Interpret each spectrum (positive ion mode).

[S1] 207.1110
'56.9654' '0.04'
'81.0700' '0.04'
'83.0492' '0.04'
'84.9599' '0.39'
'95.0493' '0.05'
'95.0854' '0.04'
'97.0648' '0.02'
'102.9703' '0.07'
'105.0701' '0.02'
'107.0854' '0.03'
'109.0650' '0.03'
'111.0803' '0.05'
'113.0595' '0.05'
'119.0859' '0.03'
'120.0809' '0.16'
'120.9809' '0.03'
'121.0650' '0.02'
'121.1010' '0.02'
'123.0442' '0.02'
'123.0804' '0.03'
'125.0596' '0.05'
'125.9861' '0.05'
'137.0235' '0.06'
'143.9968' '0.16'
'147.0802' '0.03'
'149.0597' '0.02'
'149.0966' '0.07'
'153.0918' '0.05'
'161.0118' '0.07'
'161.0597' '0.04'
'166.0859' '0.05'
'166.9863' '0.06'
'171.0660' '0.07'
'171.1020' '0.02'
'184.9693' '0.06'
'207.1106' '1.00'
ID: Ion formula probably C9H16N2NaO2+. This ion alone may not settle the call. RT = 0.6 min

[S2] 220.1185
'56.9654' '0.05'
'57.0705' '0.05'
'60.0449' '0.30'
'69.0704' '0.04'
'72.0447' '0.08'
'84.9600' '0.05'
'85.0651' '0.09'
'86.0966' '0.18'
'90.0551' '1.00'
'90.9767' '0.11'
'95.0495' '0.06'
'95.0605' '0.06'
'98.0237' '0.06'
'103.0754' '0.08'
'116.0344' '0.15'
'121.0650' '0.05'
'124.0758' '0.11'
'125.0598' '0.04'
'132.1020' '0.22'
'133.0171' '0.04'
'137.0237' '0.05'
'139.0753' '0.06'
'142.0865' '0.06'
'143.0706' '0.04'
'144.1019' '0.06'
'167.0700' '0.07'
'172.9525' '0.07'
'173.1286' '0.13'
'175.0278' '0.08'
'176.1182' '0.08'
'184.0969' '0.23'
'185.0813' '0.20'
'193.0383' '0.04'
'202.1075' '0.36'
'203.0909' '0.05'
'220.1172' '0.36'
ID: Likely pantothenic acid, CC(C)(CO)C(O)C(=O)NCCC(=O)O (C9H17NO5, [M+H]+). (p = 0.80). RT = 0.6 min.
Structure candidates for C9H17NO5 [M+H]+, most likely first: pantothenic acid, CC(C)(CO)C(O)C(=O)NCCC(=O)O (80%); none of these (20%)
Fragment ions: 57.0705: C4H9+; 60.0449: C2H6NO+; 72.0447: C3H6NO+; 85.0651: C5H9O+; 86.0966: C5H12N+; 90.0551: C3H8NO2+; 95.0495: C6H7O+; 98.0237: C4H4NO2+; 103.0754: C5H11O2+ (*C(O)C(C)(C)CO); 116.0344: C4H6NO3+ (*C(=O)NCCC(=O)O); 121.0650: C8H9O+; 124.0758: C7H10NO+; 125.0598: C7H9O2+; 132.1020: C6H14NO2+; 139.0753: C8H11O2+; 142.0865: C7H12NO2+; 143.0706: C7H11O3+; 144.1019: C7H14NO2+; 167.0700: C9H11O3+; 184.0969: C9H14NO3+; 185.0813: C9H13O4+; 202.1075: C9H16NO4+; 203.0909: C9H15O5+; 220.1172: precursor

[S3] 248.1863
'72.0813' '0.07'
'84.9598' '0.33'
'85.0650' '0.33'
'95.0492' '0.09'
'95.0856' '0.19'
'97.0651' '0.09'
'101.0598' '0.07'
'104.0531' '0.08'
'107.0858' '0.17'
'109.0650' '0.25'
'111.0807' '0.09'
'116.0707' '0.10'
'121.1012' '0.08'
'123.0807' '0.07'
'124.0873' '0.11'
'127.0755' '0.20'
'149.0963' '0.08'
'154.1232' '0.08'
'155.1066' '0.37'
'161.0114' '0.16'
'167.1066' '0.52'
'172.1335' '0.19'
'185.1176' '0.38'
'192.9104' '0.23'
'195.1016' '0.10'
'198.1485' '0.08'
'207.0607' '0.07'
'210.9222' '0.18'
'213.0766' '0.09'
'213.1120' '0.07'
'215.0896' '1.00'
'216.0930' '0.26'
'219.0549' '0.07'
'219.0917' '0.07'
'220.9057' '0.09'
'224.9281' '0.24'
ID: C12H26NO4+; most likely C12H22O4 as [M+NH4]+. No structure assigned. RT = 0.6 min

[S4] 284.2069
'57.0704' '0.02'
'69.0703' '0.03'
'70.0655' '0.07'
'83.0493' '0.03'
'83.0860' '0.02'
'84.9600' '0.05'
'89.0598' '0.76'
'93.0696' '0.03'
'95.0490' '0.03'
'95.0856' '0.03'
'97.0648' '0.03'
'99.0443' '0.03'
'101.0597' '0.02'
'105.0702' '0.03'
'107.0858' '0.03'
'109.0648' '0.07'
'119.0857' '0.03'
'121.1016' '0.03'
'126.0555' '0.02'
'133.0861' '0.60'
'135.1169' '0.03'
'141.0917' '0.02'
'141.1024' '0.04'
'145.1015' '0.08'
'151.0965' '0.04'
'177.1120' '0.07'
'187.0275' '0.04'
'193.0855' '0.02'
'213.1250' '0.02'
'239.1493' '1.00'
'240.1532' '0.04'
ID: [M+NH4]+ of C12H26O6; best candidate, uncertain: 3,6,9,12,15-Pentaoxaheptadecan-1-ol, CCOCCOCCOCCOCCOCCO. Likely class: Organooxygen compounds. (p = 0.52). RT = 0.6 min.
Structure candidates for C12H26O6 [M+NH4]+, most likely first: 3,6,9,12,15-Pentaoxaheptadecan-1-ol, CCOCCOCCOCCOCCOCCO (52%); none of these (48%)
Fragment ions: 89.0598: C4H9O2+; 109.0648: C7H9O+; 145.1015: C11H13+; 151.0965: C6H15O4+; 239.1493: C10H23O6+

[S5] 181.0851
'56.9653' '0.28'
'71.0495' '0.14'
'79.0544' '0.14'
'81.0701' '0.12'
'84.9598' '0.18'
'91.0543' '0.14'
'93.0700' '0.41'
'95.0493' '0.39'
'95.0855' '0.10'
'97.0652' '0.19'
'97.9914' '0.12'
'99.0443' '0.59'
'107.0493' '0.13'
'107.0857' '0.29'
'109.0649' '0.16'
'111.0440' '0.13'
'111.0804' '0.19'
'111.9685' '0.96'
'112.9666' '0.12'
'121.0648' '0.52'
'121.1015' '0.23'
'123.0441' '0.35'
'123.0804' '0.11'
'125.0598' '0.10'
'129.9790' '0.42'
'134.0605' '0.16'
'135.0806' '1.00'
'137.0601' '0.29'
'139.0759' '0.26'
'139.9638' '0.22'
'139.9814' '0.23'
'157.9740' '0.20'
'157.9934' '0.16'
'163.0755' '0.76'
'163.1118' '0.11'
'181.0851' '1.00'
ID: C10H13O3+; most likely C10H12O3 as [M+H]+. No structure assigned. (p = 0.71). RT = 0.7 min.
Fragment ions: 71.0495: C4H7O+; 79.0544: C6H7+; 81.0701: C6H9+; 91.0543: C7H7+; 93.0700: C7H9+; 95.0493: C6H7O+; 95.0855: C7H11+; 97.0652: C6H9O+; 99.0443: C5H7O2+; 107.0493: C7H7O+; 107.0857: C8H11+; 109.0649: C7H9O+; 111.0440: C6H7O2+; 111.0804: C7H11O+; 121.0648: C8H9O+; 123.0441: C7H7O2+; 123.0804: C8H11O+; 125.0598: C7H9O2+; 135.0806: C9H11O+; 137.0601: C8H9O2+; 139.0759: C8H11O2+; 163.0755: C10H11O2+; 181.0851: precursor

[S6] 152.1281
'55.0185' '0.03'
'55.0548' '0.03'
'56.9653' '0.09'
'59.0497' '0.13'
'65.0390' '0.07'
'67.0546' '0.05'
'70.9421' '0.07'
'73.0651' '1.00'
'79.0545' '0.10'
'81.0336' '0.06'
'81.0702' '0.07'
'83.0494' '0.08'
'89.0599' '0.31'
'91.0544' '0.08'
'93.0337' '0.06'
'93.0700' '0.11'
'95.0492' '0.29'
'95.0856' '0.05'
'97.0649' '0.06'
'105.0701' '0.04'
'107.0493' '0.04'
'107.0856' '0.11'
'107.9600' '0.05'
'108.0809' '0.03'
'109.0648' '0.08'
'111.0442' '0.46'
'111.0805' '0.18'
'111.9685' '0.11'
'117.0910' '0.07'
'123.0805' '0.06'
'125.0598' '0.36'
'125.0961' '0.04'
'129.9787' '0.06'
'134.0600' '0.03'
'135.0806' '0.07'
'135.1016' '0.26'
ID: [M+NH4]+ of C6H14O3; best candidate, uncertain: 2-(2-Ethoxyethoxy)ethanol, CCOCCOCCO. (p = 0.60). RT = 0.7 min.
Structure candidates for C6H14O3 [M+NH4]+, most likely first: 2-(2-Ethoxyethoxy)ethanol, CCOCCOCCO (60%); none of these (40%)
Fragment ions: 59.0497: C3H7O+; 65.0390: C5H5+; 67.0546: C5H7+; 73.0651: C4H9O+; 81.0702: C6H9+; 83.0494: C5H7O+; 89.0599: C4H9O2+; 117.0910: C6H13O2+; 135.1016: C6H15O3+

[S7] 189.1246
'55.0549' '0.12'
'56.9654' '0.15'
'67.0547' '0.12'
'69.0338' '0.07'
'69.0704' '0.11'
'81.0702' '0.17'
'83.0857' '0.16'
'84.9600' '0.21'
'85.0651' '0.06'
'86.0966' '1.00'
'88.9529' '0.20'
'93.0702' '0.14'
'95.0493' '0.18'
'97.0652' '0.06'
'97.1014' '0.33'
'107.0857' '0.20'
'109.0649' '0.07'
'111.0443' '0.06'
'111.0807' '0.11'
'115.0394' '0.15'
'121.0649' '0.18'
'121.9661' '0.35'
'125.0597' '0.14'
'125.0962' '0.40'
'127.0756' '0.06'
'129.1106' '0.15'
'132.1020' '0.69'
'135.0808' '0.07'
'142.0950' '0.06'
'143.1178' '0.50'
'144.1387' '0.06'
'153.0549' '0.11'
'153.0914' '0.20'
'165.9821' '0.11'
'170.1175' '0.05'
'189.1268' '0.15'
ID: Ion formula probably C8H17N2O3+. This scan alone may not settle the call. (p = 0.50). RT = 0.7 min.
Fragment ions: 55.0549: C4H7+; 67.0547: C5H7+; 69.0338: C4H5O+; 69.0704: C5H9+; 81.0702: C6H9+; 83.0857: C6H11+; 85.0651: C5H9O+; 86.0966: C5H12N+; 93.0702: C7H9+; 95.0493: C6H7O+; 97.0652: C6H9O+; 97.1014: C7H13+; 109.0649: C7H9O+; 111.0443: C6H7O2+; 111.0807: C7H11O+; 115.0394: C5H7O3+; 125.0597: C7H9O2+; 127.0756: C7H11O2+; 132.1020: C6H14NO2+; 143.1178: C7H15N2O+

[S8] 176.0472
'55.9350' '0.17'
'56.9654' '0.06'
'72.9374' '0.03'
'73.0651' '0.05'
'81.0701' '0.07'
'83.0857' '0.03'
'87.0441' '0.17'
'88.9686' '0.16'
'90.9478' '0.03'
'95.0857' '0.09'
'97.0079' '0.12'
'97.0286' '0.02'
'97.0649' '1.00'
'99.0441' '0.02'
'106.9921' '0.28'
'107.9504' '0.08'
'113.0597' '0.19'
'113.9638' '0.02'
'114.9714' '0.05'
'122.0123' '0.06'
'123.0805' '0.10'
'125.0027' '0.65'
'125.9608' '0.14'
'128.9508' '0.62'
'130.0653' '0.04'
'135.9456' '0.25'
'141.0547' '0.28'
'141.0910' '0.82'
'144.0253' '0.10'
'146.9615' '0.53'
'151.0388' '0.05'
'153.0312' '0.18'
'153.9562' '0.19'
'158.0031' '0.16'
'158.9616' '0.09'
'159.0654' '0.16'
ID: Low-mass fragments fit 97.0649 C6H9O+, 95.0857 C7H11+, 87.0441 C4H7O2+, 81.0701 C6H9+. RT = 0.7 min

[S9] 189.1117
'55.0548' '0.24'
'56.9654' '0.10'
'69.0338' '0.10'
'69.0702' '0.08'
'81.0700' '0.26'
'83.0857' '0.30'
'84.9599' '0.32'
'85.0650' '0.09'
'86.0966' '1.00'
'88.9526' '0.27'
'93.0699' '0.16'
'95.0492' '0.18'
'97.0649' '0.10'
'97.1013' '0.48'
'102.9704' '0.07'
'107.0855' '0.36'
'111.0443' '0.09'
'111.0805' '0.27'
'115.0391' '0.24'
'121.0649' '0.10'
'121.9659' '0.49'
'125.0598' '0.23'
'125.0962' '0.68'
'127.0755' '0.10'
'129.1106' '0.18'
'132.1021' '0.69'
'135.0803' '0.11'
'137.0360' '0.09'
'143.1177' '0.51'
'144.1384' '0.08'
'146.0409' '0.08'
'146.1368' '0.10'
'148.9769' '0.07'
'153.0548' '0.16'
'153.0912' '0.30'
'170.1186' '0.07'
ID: Mass differences fit 2 H2O to 153.0912, 3 H2O to 135.0803, CH2O2 + H2O to 125.0962. Low-mass fragments fit 132.1021 C6H14NO2+, 125.0962 C8H13O+, 115.0391 C5H7O3+, 97.1013 C7H13+, 97.0649 C6H9O+, 86.0966 C5H12N+, 85.0650 C5H9O+, 83.0857 C6H11+, 81.0700 C6H9+, 69.0702 C5H9+, 69.0338 C4H5O+, 55.0548 C4H7+. Often a marker: 86.0966 (leucine or isoleucine immonium); isomers are possible. RT = 0.7 min

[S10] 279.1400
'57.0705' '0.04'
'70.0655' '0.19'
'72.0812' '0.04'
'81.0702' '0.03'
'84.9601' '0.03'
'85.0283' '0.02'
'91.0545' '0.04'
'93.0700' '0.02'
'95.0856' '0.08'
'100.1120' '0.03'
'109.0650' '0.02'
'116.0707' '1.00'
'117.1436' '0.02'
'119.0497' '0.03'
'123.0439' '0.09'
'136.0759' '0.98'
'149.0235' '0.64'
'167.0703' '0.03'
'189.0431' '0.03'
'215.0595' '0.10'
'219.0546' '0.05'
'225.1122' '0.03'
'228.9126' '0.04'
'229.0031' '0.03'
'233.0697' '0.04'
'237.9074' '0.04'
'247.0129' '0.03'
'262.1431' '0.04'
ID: Low-mass fragments fit 95.0856 C7H11+, 70.0655 C4H8N+. Often a marker: 70.0655 (proline immonium); isomers are possible. RT = 0.8 min

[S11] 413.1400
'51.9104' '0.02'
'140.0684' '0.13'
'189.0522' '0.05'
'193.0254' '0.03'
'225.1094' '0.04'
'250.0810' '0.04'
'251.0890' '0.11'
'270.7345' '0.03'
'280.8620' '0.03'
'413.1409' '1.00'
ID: C17H26NaO10+; most likely C17H26O10 as [M+Na]+. No structure assigned. (p = 0.81). RT = 0.8 min.
Structure candidates for C17H26O10 [M+Na]+, most likely first: COc1cc(CC(O)CO)cc(OC)c1OC1OC(CO)C(O)C(O)C1O (51%); none of these (49%)
Fragment ions: 189.0522: C9H10NaO3+; 225.1094: C10H18NaO4+; 250.0810: C11H15NaO5+•; 251.0890: C11H16NaO5+; 413.1409: precursor

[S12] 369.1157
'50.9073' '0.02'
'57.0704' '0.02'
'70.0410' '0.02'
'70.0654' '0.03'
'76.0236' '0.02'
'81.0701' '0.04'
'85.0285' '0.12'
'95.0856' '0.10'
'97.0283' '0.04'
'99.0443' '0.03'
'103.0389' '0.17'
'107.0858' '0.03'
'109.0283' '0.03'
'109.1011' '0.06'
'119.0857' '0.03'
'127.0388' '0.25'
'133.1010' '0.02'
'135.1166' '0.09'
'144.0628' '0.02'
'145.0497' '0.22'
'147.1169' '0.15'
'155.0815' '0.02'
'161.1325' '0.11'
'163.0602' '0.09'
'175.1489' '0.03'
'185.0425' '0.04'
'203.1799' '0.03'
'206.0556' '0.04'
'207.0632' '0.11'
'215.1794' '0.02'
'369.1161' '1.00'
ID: Mass differences fit C6H10O5 to 207.0632. Low-mass fragments fit 161.1325 C12H17+, 147.1169 C11H15+, 119.0857 C9H11+, 109.1011 C8H13+, 107.0858 C8H11+, 103.0389 C4H7O3+, 99.0443 C5H7O2+, 95.0856 C7H11+, 85.0285 C4H5O2+, 81.0701 C6H9+, 70.0654 C4H8N+, 57.0704 C4H9+. RT = 0.8 min

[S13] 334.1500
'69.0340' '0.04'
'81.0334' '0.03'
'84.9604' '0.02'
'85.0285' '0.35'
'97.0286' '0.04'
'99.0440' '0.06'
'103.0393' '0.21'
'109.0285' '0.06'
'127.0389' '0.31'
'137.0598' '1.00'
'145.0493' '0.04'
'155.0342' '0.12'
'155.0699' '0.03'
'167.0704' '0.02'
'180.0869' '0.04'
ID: [M+NH4]+ of C14H20O8; probably 2-Hydroxy-4-(2-hydroxyethyl)phenyl-beta-D-glucopyranoside, OCCc1ccc(OC2OC(CO)C(O)C(O)C2O)c(O)c1 or a near isomer. Likely class: Organooxygen compounds. (p = 0.73). RT = 0.8 min.
Structure candidates for C14H20O8 [M+NH4]+, most likely first: 2-Hydroxy-4-(2-hydroxyethyl)phenyl-beta-D-glucopyranoside, OCCc1ccc(OC2OC(CO)C(O)C(O)C2O)c(O)c1 (11%); Hydroxytyrosol 1-O-glucoside, OCC1OC(OCCc2ccc(O)c(O)c2)C(O)C(O)C1O (8%); Cimidahurinine, OCCc1ccc(O)c(OC2OC(CO)C(O)C(O)C2O)c1 (5%); none of these (76%)
Fragment ions: 69.0340: C4H5O+; 85.0285: C4H5O2+; 97.0286: C5H5O2+; 99.0440: C5H7O2+; 103.0393: C4H7O3+; 109.0285: C6H5O2+; 127.0389: C6H7O3+; 137.0598: C8H9O2+; 155.0342: C7H7O4+

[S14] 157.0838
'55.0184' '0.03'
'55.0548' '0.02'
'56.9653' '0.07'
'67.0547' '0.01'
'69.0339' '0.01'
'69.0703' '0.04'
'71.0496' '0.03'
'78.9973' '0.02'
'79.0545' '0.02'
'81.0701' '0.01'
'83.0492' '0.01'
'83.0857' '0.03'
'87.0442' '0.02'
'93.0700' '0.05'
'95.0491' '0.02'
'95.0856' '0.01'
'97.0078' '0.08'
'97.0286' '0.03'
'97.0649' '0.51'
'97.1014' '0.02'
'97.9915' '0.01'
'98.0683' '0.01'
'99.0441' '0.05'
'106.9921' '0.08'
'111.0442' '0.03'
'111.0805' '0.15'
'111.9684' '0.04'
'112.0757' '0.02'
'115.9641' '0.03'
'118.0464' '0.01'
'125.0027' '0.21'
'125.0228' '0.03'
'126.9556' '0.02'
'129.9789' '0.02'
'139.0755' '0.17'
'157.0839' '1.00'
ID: Ion formula probably C6H14NaO3+. This scan alone may not settle the call. RT = 0.8 min

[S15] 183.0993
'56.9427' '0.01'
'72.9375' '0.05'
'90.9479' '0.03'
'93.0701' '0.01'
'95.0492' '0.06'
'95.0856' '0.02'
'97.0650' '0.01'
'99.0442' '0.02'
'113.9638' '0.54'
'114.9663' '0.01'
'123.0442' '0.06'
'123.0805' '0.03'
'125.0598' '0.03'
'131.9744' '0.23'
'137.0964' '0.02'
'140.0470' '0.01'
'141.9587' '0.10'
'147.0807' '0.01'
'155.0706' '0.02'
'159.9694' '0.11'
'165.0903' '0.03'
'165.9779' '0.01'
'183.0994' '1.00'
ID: Ion formula probably C6H11N6O+. This scan alone may not settle the call. RT = 0.8 min

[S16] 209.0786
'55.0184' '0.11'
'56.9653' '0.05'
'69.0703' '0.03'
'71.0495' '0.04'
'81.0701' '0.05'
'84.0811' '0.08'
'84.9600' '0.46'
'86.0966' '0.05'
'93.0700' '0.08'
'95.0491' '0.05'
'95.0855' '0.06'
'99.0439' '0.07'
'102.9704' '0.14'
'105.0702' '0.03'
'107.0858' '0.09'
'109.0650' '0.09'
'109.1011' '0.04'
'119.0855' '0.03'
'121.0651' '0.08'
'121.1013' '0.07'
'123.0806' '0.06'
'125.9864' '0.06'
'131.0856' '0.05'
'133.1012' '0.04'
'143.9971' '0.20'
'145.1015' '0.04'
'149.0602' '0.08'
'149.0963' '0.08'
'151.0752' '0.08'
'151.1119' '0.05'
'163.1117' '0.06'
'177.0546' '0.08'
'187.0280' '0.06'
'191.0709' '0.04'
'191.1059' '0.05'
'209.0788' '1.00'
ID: Low-mass fragments fit 123.0806 C8H11O+, 109.1011 C8H13+, 109.0650 C7H9O+, 107.0858 C8H11+, 95.0855 C7H11+, 93.0700 C7H9+, 81.0701 C6H9+, 71.0495 C4H7O+, 69.0703 C5H9+, 55.0184 C3H3O+. RT = 0.9 min

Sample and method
Source: Homo sapiens
Acquired on: Q Exactive
Material: oral cavity
Method: C18 positive ESI, Q Exactive
Extract: ethanol-water (9:1)
Clinical group: healthy
Data set: Amerindians UrbanizationGradient
Tags: feces, urine, skin, urban
Accession: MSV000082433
